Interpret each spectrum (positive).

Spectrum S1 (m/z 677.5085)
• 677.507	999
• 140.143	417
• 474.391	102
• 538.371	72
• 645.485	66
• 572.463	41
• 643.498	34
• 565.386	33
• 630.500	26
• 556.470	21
Fragments with one fitting formula: 140.143 C9H18N+. Formula candidates: C39H69N2O7+ (score 0.42, explains 68%). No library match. tR 781 s.

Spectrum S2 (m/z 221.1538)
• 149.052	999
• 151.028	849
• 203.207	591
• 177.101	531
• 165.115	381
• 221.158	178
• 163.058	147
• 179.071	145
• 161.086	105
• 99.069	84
Composition C14H21O2+; not identified further. This scan alone may not settle the call. Much of the strong signal is not assigned to this ion. tR 786 s.

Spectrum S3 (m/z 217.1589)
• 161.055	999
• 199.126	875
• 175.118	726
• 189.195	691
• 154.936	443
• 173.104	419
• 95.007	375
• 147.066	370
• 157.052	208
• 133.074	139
Composition C15H21O+; not identified further. This scan alone may not settle the call. Much of the strong signal is not assigned to this ion. tR 788 s.

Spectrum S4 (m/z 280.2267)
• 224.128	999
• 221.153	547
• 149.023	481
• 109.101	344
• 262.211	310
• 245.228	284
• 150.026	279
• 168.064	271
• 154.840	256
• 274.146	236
Tentative composition C17H30NO2+. tR 793 s.

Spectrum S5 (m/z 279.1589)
• 149.023	999 C8H5O3+ loss of C8H18O
• 261.221	393
• 109.101	184 C8H13+ loss of C8H10O4
• 95.085	182 C7H11+ loss of C9H12O4
• 261.185	164
• 243.210	163
• 149.133	155 C11H17+ loss of C5H6O4
• 137.095	153 C9H13O+ loss of C7H10O3
• 121.102	130 C9H13+ loss of C7H10O4
• 177.127	128 C12H17O+ loss of C4H6O3
C16H23O4+; most likely C16H22O4 as [M+H]+. No structure assigned. Class: Benzene and substituted derivatives. tR 795 s.
Possible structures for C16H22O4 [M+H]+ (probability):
Dibutyl phthalate, CCCCOC(=O)c1ccccc1C(=O)OCCCC, p=0.10
Octyl hydrogen phthalate, CCCCCCCCOC(=O)c1ccccc1C(=O)O, p=0.03
Diisobutyl phthalate, CC(C)COC(=O)c1ccccc1C(=O)OCC(C)C, p=0.03
other, p=0.84

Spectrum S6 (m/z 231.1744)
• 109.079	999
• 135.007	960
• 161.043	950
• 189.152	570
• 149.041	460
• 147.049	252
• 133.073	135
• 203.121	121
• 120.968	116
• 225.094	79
Composition C16H23O+; not identified further. This scan alone may not settle the call. Much of the strong signal is not assigned to this ion. tR 797 s.

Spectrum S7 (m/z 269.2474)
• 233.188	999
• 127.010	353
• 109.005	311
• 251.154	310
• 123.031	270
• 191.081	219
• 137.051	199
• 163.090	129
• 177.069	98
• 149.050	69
Composition C17H33O2+; not identified further. This scan alone may not settle the call. Much of the strong signal is not assigned to this ion. tR 799 s.

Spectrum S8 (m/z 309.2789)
• 309.277	999 precursor
• 109.101	807 C8H13+
• 253.144	780
• 291.231	559
• 221.117	496
• 151.147	469 C11H19+ loss of C9H18O2
• 195.138	453 C12H19O2+ loss of C8H18
• 208.116	421
• 123.117	392 C9H15+ loss of C11H22O2
• 149.133	331 C11H17+ loss of C9H20O2
C20H37O2+; most likely C20H36O2 as [M+H]+. No structure assigned. tR 799 s.

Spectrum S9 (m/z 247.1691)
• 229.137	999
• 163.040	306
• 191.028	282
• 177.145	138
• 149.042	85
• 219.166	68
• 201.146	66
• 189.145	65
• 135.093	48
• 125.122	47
Composition C16H23O2+; not identified further. This scan alone may not settle the call. Much of the strong signal is not assigned to this ion. tR 803 s.

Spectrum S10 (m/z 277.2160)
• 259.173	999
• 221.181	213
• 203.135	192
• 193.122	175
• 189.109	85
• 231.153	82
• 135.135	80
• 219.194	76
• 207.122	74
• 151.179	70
Composition C18H29O2+; not identified further. This scan alone may not settle the call. Much of the strong signal is not assigned to this ion. tR 806 s.

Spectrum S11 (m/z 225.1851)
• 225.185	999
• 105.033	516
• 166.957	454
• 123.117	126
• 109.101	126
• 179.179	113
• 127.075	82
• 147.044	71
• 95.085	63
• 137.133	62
C14H25O2+; most likely C14H24O2 as [M+H]+. No structure assigned. tR 814 s.

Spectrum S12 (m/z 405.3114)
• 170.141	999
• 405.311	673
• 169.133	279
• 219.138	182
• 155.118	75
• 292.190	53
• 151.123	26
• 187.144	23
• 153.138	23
Formula candidates: C24H41N2O3+ (score 0.84, explains 100%). If right, neutral C24H40N2O3, [M+H]+. If C24H41N2O3+: peaks explained: 292.190 C17H26NO3+, 219.138 C14H19O2+, 169.133 C9H17N2O+, 155.118 C8H15N2O+. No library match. tR 820 s.

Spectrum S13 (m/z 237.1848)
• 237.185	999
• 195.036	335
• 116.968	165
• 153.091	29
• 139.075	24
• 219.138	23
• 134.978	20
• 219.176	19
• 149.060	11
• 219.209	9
C15H25O2+; most likely C15H24O2 as [M+H]+. No structure assigned. tR 823 s.

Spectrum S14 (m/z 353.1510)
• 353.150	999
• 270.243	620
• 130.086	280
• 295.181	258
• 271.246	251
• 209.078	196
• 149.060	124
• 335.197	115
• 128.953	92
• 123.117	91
Fragments with one fitting formula: 130.086 C6H12NO2+, 123.117 C9H15+. No formula scored well. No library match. tR 825 s.

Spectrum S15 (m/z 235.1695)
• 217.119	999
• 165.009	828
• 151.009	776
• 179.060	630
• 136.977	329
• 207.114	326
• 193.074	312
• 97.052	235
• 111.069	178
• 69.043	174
Tentative composition C15H23O2+. This scan alone may not settle the call. Much of the strong signal is not assigned to this ion. tR 829 s.

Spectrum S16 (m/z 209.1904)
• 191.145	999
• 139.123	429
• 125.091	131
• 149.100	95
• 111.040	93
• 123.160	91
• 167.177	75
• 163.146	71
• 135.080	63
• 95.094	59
Composition C14H25O+; not identified further. This scan alone may not settle the call. Much of the strong signal is not assigned to this ion. tR 833 s.

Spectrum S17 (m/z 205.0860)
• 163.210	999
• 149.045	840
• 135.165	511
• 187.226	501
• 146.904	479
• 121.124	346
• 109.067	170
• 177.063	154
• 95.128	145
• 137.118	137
Likely inorganic or metal-containing ion. This scan alone may not settle the call. tR 834 s.

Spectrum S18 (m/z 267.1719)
• 98.984	999 H4O4P+ loss of C12H24
• 155.047	145 C4H12O4P+ loss of C8H16
• 224.979	116
• 209.190	70
• 227.925	68
• 225.222	45
• 211.110	43 C8H20O4P+ (*OP(=O)(OCCCC)OCCCC)
• 109.101	37
• 123.117	27
• 249.221	26
Likely Tributyl phosphate, CCCCOP(=O)(OCCCC)OCCCC (C12H27O4P, [M+H]+). Class: Organic phosphoric acids and derivatives. tR 838 s.
Possible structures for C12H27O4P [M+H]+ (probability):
Tributyl phosphate, CCCCOP(=O)(OCCCC)OCCCC, p=0.87
other, p=0.13

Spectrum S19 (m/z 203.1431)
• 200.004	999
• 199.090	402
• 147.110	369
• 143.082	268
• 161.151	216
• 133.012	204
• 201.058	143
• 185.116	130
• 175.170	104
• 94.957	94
Tentative composition C14H19O+. This scan alone may not settle the call. Much of the strong signal is not assigned to this ion. tR 843 s.

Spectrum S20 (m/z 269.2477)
• 269.247	999 precursor
• 123.117	804 C9H15+ loss of C8H18O2
• 109.101	792 C8H13+ loss of C9H20O2
• 233.226	648 C17H29+ loss of 2 H2O
• 191.179	543 C14H23+ loss of C3H10O2
• 137.132	512 C10H17+ loss of C7H16O2
• 149.132	450
• 128.953	413
• 163.148	398
• 127.112	395 C8H15O+ loss of C9H18O
C17H33O2+; most likely C17H32O2 as [M+H]+. No structure assigned. tR 859 s.

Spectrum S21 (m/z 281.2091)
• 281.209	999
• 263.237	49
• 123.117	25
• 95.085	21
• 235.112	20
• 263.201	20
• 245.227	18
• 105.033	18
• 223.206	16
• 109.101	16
Fragments with one fitting formula: 109.101 C8H13+, 95.085 C7H11+. No formula scored well. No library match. tR 862 s.

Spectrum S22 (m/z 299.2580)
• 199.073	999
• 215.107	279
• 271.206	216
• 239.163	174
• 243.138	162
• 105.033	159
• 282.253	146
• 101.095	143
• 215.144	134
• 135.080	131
Tentative composition C18H35O3+. This scan alone may not settle the call. tR 866 s.

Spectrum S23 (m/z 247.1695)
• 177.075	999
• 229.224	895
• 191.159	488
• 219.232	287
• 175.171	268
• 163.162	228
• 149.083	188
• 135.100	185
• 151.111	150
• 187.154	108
Composition C16H23O2+; not identified further. This scan alone may not settle the call. Much of the strong signal is not assigned to this ion. tR 868 s.

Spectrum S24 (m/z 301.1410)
• 301.141	999 precursor
• 149.060	98 C9H9O2+ loss of C7H13NaO2
• 135.080	49 C9H11O+ loss of C7H11NaO3
• 240.232	45
• 283.203	43
• 255.174	29
• 231.104	25
• 123.117	25 C9H15+ loss of C7H7NaO4
• 134.089	24
• 137.961	22
Tentative composition C16H22NaO4+. tR 869 s.
Possible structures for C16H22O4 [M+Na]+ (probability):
4,4-dimethyl-1-(3,4,5-trimethoxyphenyl)pent-1-en-3-one, COc1cc(C=CC(=O)C(C)(C)C)cc(OC)c1OC, p=0.13
other, p=0.87

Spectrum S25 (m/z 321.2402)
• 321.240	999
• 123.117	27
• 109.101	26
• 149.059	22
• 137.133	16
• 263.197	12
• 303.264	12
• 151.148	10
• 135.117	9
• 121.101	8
Fragments with one fitting formula: 151.148 C11H19+, 123.117 C9H15+, 121.101 C9H13+, 109.101 C8H13+. Formula candidates: C18H34NaO3+ (score 0.09, explains 56%). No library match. tR 888 s.

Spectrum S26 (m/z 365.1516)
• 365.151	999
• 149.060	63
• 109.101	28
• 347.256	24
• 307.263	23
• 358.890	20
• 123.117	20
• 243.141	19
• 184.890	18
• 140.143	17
Fragments with one fitting formula: 140.143 C9H18N+, 123.117 C9H15+, 109.101 C8H13+. No formula scored well. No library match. tR 897 s.

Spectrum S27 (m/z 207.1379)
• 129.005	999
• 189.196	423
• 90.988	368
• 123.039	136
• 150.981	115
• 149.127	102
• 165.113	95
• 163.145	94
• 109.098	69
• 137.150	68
Tentative composition C13H19O2+. Much of the strong signal is not assigned to this ion. tR 900 s.

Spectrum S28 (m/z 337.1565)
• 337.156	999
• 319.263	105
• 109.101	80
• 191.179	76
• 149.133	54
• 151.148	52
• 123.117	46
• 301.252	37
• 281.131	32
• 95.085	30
Fragments with one fitting formula: 151.148 C11H19+, 149.133 C11H17+, 123.117 C9H15+, 109.101 C8H13+, 95.085 C7H11+. No formula scored well. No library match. tR 911 s.

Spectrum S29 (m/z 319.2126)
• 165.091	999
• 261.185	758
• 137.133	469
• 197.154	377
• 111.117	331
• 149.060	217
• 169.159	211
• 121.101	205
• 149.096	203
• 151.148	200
Fragments with one fitting formula: 169.159 C11H21O+, 151.148 C11H19+, 137.133 C10H17+, 121.101 C9H13+, 111.117 C8H15+. Formula candidates: C17H27N4O2+ (score 0.42, explains 92%). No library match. tR 914 s.

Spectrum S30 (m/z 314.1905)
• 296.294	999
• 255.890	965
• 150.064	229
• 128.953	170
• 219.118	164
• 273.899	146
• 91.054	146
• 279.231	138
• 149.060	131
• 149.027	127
Fragments with one fitting formula: 91.054 C7H7+. No formula scored well. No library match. tR 916 s.

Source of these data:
Source: Homo sapiens
MS platform: LTQ Orbitrap Velos
Preparation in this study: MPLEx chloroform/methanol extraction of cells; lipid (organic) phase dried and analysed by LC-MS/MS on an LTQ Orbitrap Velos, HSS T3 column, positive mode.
This injection: time: 0 h; method: lipidomics LC-MS/MS, positive mode, HSS T3, LTQ Orbitrap Velos; material: primary lung fibroblasts; treatment: mock infection (no virus)
Project: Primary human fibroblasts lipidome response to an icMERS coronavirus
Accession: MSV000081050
